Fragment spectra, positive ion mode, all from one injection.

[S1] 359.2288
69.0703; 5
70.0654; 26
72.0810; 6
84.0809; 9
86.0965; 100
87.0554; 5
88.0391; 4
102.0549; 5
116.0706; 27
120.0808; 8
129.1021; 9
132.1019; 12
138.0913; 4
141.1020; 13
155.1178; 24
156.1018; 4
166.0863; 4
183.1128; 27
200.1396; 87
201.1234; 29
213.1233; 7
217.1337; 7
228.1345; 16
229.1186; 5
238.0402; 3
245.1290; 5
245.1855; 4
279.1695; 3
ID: Peaks explained: 201.1234 C9H17N2O3+, 200.1396 C9H18N3O2+, 86.0965 C5H12N+. Tentatively Asn-Leu-Ile, CCC(C)C(NC(=O)C(CC(C)C)NC(=O)C(N)CC(N)=O)C(=O)O or a related isomer (C16H30N4O5, [M+H]+). It comes off at 2.7 min.

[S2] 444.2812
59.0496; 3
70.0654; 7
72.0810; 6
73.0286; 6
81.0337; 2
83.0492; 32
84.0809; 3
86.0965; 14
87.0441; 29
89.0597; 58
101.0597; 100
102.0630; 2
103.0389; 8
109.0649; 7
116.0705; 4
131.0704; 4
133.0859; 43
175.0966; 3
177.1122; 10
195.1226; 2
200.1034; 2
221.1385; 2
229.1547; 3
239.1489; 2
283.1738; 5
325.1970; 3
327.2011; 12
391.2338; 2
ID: Ion C19H42NO10+, likely [M+NH4]+ of C19H38O10; structure open. It comes off at 2.7 min.

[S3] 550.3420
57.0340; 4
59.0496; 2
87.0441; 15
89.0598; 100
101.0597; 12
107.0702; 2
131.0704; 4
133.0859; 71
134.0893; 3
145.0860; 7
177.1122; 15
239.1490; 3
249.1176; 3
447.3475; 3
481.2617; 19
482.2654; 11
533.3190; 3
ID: Main product ions: 177.1122 C8H17O4+, 89.0598 C4H9O2+. Tentatively OCCOCCOCCOCC(COCCOCCO)(COCCOCCO)COCCOCCO or a related isomer (C23H48O13, [M+NH4]+). It comes off at 2.7 min.

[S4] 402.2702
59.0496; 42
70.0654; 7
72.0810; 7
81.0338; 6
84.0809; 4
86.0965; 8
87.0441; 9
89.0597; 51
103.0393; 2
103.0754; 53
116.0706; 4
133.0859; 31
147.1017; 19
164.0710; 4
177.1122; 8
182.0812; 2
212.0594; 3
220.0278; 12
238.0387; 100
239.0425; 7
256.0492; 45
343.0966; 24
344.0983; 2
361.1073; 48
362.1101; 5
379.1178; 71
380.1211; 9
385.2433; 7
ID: Composition C17H40NO9+; not identified further. A better scan would help confirm this. Much of the strong signal is not assigned to this ion. It comes off at 2.8 min.

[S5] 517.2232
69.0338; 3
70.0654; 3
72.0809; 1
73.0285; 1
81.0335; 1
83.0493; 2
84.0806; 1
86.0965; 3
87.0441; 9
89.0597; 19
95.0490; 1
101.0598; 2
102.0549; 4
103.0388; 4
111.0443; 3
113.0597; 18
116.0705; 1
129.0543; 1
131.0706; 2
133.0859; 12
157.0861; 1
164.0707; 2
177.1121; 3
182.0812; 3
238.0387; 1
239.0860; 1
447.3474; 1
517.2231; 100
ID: Ranked ion formulas (unconfirmed): C19H37N2O14+ (97% of fragment height). The first would be C19H36N2O14 as [M+H]+. If C19H37N2O14+: assigned ions: 113.0597 C6H9O2+, 103.0388 C4H7O3+, 102.0549 C4H8NO2+, 89.0597 C4H9O2+, 87.0441 C4H7O2+, 86.0965 C5H12N+. It comes off at 2.8 min.

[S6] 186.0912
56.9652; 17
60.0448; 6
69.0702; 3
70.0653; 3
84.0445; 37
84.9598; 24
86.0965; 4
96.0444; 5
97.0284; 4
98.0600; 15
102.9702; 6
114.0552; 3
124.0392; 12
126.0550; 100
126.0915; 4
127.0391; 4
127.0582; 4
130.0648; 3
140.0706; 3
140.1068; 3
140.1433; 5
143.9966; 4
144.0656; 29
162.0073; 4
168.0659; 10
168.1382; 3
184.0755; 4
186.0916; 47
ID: Composition C12H12NO+; not identified further. Possibly formed in the source. Much of the strong signal is not assigned to this ion. It comes off at 2.7 min.

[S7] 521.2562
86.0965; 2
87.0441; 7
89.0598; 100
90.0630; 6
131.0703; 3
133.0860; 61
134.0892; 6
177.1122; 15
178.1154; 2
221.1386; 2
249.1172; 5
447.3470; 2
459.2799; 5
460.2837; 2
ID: Ion C22H42NaO12+, likely [M+Na]+ of C22H42O12; structure open. Another ion of the same compound would help confirm this. It comes off at 2.7 min.

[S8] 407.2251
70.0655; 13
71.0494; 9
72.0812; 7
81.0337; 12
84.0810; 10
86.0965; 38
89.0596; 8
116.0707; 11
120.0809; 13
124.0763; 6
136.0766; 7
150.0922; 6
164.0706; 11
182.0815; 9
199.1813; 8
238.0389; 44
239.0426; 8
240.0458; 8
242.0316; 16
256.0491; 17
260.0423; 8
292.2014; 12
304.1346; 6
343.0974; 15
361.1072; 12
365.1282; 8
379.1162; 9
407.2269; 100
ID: Low-mass fragments fit 120.0809 C8H10N+, 116.0707 C5H10NO2+, 89.0596 C4H9O2+, 86.0965 C5H12N+, 84.0810 C5H10N+, 81.0337 C5H5O+, 71.0494 C4H7O+, 70.0655 C4H8N+. Commonly read as 120.0809 (phenylalanine immonium), 89.0596 (polyethylene glycol unit), 86.0965 (leucine or isoleucine immonium), though other structures fit. It comes off at 2.8 min.

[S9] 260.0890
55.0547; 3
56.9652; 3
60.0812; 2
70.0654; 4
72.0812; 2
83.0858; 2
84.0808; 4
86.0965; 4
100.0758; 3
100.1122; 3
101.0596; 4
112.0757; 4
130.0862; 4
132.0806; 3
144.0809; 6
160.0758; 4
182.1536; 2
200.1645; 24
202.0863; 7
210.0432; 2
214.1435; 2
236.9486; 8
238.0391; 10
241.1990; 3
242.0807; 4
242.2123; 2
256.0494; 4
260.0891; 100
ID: Composition C12H15NNaO4+; not identified further. Another ion of the same compound would help confirm this. It comes off at 2.7 min.

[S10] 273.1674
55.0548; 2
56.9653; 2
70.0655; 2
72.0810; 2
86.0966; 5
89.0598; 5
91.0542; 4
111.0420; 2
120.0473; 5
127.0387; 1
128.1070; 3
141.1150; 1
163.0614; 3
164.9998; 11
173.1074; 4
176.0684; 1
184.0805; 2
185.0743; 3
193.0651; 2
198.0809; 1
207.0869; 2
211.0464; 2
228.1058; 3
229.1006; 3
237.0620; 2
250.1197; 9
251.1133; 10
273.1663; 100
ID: Low-mass fragments fit 128.1070 C7H14NO+, 91.0542 C7H7+, 89.0598 C4H9O2+, 86.0966 C5H12N+, 72.0810 C4H10N+, 70.0655 C4H8N+, 55.0548 C4H7+. Commonly read as 91.0542 (benzyl or tropylium), 89.0598 (polyethylene glycol unit), 86.0966 (leucine or isoleucine immonium), though other structures fit. It comes off at 2.8 min.

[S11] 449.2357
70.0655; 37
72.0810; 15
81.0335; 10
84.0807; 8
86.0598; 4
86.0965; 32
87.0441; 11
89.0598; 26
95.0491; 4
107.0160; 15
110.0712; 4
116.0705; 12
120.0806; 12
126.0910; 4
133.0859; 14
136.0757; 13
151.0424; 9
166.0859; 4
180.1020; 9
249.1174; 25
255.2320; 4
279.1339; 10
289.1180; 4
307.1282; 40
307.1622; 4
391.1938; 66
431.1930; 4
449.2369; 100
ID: Low-mass fragments fit 136.0757 C8H10NO+, 120.0806 C8H10N+, 116.0705 C5H10NO2+, 89.0598 C4H9O2+, 87.0441 C4H7O2+, 86.0965 C5H12N+, 72.0810 C4H10N+, 70.0655 C4H8N+. Commonly read as 136.0757 (tyrosine immonium), 120.0806 (phenylalanine immonium), 89.0598 (polyethylene glycol unit), though other structures fit. It comes off at 2.7 min.

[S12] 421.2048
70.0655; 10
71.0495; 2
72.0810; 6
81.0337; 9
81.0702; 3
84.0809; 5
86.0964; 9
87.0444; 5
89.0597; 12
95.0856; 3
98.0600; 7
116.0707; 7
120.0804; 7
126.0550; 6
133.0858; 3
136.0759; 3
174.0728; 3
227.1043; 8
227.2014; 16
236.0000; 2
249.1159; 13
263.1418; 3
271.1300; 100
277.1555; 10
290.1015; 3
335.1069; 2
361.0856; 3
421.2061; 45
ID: Low-mass fragments fit 120.0804 C8H10N+, 116.0707 C5H10NO2+, 98.0600 C5H8NO+, 89.0597 C4H9O2+, 86.0964 C5H12N+, 81.0337 C5H5O+, 72.0810 C4H10N+, 70.0655 C4H8N+. It comes off at 2.8 min.

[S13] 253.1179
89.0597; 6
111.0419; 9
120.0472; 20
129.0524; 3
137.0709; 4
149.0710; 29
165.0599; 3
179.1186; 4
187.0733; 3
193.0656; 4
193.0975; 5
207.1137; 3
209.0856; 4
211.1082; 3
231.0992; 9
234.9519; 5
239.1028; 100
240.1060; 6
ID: Assigned ions: 239.1028 C11H15N2O4+, 149.0710 C8H9N2O+, 89.0597 C4H9O2+. Ion C12H17N2O4+, likely [M+H]+ of C12H16N2O4; structure open. It comes off at 2.7 min.

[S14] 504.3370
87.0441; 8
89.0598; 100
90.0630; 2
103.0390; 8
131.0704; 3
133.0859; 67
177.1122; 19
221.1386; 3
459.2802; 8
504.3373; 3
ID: [M+NH4]+ of C22H46O11; best candidate, uncertain: CCOCCOCCOCCOCCOCCOCCOCCOCCOCCOCCO. It comes off at 2.7 min.
Possible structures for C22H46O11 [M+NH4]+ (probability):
  CCOCCOCCOCCOCCOCCOCCOCCOCCOCCOCCO, p=0.64
  OCCOCCOCCOCCOCCCCOCCOCCOCCOCCOCCO, p=0.03
  none of these, p=0.33

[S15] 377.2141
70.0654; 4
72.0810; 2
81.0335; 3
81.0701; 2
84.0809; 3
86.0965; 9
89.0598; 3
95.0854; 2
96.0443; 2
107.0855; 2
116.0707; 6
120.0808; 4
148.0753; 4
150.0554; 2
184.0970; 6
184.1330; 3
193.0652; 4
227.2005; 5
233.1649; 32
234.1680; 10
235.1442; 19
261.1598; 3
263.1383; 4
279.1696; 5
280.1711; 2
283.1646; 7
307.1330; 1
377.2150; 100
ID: Low-mass fragments fit 120.0808 C8H10N+, 116.0707 C5H10NO2+, 95.0854 C7H11+, 89.0598 C4H9O2+, 86.0965 C5H12N+, 84.0809 C5H10N+, 72.0810 C4H10N+, 70.0654 C4H8N+. Commonly read as 86.0965 (leucine or isoleucine immonium), though other structures fit. It comes off at 2.8 min.

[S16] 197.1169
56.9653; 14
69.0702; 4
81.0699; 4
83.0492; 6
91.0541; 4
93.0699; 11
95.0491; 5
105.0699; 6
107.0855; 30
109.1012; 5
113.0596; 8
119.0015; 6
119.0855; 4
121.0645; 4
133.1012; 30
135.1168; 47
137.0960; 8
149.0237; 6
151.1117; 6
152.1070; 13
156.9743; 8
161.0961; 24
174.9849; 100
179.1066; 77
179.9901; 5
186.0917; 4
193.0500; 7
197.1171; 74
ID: Mass differences fit H2O to 179.1066, 2 H2O to 161.0961. Peaks explained: 179.1066 C11H15O2+, 135.1168 C10H15+, 107.0855 C8H11+. Composition C11H17O3+; not identified further. It comes off at 2.9 min.

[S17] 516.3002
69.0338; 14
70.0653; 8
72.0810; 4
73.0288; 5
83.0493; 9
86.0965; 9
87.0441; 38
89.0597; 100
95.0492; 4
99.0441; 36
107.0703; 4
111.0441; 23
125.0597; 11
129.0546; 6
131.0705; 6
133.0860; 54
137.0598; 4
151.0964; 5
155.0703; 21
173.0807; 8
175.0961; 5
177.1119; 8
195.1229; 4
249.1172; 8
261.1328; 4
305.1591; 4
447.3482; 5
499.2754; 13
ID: Mass differences fit NH3 to 499.2754. Best ion formula, uncertain: C22H46NO12+. It comes off at 2.7 min.
Possible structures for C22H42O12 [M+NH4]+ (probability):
  OCCOCCOCCOCCOC1COC2C(OCCOCCOCCOCCO)COC12, p=0.28
  O=C(CCCCC(=O)OCCOCCOCCOCCO)OCCOCCOCCOCCO, p=0.06
  OCCOCCOCCOCCOCCOC1COC2C(OCCOCCOCCO)COC12 (in silico), p=0.03
  none of these, p=0.63

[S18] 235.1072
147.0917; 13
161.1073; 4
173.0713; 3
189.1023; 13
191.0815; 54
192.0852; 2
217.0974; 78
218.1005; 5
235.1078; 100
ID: Mass differences fit H2O to 217.0974, CH2O2 to 189.1023. Fragments: 217.0974 C12H13N2O2+, 191.0815 C10H11N2O2+, 189.1023 C11H13N2O+, 147.0917 C9H11N2+. [M+H]+ of C12H14N2O3; best candidate, uncertain: 4-(2-hydroxyethyl)-6,7-dimethyl-1H-quinoxaline-2,3-dione, Cc1cc2[nH]c(=O)c(=O)n(CCO)c2cc1C. It comes off at 2.8 min.
Possible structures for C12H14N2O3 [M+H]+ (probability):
  4-(2-hydroxyethyl)-6,7-dimethyl-1H-quinoxaline-2,3-dione, Cc1cc2[nH]c(=O)c(=O)n(CCO)c2cc1C, p=0.56
  none of these, p=0.44

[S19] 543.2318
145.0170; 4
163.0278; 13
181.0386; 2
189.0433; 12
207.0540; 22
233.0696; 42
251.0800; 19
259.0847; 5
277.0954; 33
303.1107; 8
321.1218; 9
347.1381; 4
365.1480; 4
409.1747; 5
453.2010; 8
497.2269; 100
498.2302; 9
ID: Mass differences fit CH2O2 to 497.2269. Best ion formula, uncertain: C26H36N2NaO9+. Another ion of the same compound would help confirm this. It comes off at 2.7 min.

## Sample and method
Source: Homo sapiens
MS platform: Q Exactive
Study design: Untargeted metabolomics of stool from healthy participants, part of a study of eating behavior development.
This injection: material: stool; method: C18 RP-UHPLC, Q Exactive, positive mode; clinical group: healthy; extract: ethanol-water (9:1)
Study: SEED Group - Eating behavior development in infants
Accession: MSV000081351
